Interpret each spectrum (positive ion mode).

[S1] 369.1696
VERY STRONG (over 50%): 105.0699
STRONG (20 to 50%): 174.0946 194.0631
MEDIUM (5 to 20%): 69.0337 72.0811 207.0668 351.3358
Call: Tentatively eudesmin, COc1ccc(C2OCC3C(c4ccc(OC)c(OC)c4)OCC23)cc1OC (C22H26O6, [M+H-H2O]+). This scan alone may not settle the call. (p = 0.51). Elutes at 5.1 min.
Fragment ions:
- 69.0337 C4H5O+
- 105.0699 C8H9+
Candidates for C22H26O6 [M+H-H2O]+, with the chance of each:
- eudesmin, COc1ccc(C2OCC3C(c4ccc(OC)c(OC)c4)OCC23)cc1OC: 51%
- none of these: 49%

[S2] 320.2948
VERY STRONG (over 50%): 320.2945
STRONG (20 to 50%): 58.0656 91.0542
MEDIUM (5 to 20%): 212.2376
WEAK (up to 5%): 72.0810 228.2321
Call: C21H38NO+; most likely C21H38NO as [M]+. No structure assigned. (p = 0.92). Elutes at 5.3 min.
Fragment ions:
- 58.0656 C3H8N+
- 72.0810 C4H10N+
- 91.0542 C7H7+
- 212.2376 C14H30N+
- 228.2321 C14H30NO+ loss of C7H8
- 320.2945 C21H38NO+ precursor
Candidates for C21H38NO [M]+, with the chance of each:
- benzyl-(2-hydroxydodecyl)-dimethylazanium, CCCCCCCCCCC(O)C[N+](C)(C)Cc1ccccc1: 30%
- benzyl-(3-hydroxydodecyl)-dimethylazanium, CCCCCCCCCC(O)CC[N+](C)(C)Cc1ccccc1: 6%
- none of these: 64%

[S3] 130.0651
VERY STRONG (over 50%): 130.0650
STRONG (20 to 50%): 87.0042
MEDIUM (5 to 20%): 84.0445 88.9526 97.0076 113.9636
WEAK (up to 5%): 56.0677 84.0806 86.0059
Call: Unknown. Elutes at 5.3 min.

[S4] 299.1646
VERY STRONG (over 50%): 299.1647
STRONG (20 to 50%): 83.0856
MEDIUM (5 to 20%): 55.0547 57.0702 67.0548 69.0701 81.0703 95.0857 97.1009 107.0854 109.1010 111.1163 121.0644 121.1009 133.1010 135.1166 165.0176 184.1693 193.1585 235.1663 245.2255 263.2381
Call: Ion formula probably C19H23O3+. This scan alone may not settle the call. (p = 0.83). Elutes at 5.4 min.
Fragment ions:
- 55.0547 C4H7+
- 57.0702 C4H9+
- 67.0548 C5H7+
- 69.0701 C5H9+
- 81.0703 C6H9+
- 83.0856 C6H11+
- 95.0857 C7H11+
- 97.1009 C7H13+
- 107.0854 C8H11+
- 109.1010 C8H13+
- 111.1163 C8H15+
- 121.0644 C8H9O+
- 121.1009 C9H13+
- 133.1010 C10H13+
- 135.1166 C10H15+
- 299.1647 C19H23O3+ precursor

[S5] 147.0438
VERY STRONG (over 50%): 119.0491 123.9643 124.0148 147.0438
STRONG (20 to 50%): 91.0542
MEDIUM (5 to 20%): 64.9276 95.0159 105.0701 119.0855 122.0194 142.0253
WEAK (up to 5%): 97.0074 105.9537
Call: Ion formula C9H7O2+; adduct and structure open. Elutes at 5.5 min.

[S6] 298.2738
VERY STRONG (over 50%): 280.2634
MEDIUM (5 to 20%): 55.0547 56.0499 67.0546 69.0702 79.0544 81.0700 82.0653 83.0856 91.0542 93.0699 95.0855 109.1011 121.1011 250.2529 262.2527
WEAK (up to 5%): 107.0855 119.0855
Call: Tentatively the lipid SPB 18:2;O2 (C18H35NO2, [M+H]+). (p = 0.51). Elutes at 5.6 min.
Fragment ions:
- 55.0547 C4H7+
- 56.0499 C3H6N+
- 67.0546 C5H7+
- 69.0702 C5H9+
- 79.0544 C6H7+
- 81.0700 C6H9+
- 82.0653 C5H8N+
- 83.0856 C6H11+
- 91.0542 C7H7+
- 93.0699 C7H9+
- 95.0855 C7H11+
- 107.0855 C8H11+
- 109.1011 C8H13+
- 119.0855 C9H11+
- 121.1011 C9H13+
- 250.2529 C17H32N+ loss of CH4O2
- 262.2527 C18H32N+ loss of 2 H2O
- 280.2634 C18H34NO+ loss of H2O

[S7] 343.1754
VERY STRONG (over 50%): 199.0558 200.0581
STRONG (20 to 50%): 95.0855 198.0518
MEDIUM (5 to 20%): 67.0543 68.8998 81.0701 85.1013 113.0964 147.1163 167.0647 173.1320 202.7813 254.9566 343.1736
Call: Small ions: 173.1320 C13H17+, 113.0964 C7H13O+, 95.0855 C7H11+, 85.1013 C6H13+, 81.0701 C6H9+, 67.0543 C5H7+. Elutes at 5.7 min.

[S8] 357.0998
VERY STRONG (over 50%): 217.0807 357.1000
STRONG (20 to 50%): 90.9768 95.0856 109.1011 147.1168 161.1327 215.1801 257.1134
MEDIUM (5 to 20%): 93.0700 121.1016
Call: Small ions: 161.1327 C12H17+, 147.1168 C11H15+, 121.1016 C9H13+, 109.1011 C8H13+, 95.0856 C7H11+, 93.0700 C7H9+. Elutes at 5.8 min.

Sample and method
Source given for the study: environmental samples
MS platform: Q Exactive
Method: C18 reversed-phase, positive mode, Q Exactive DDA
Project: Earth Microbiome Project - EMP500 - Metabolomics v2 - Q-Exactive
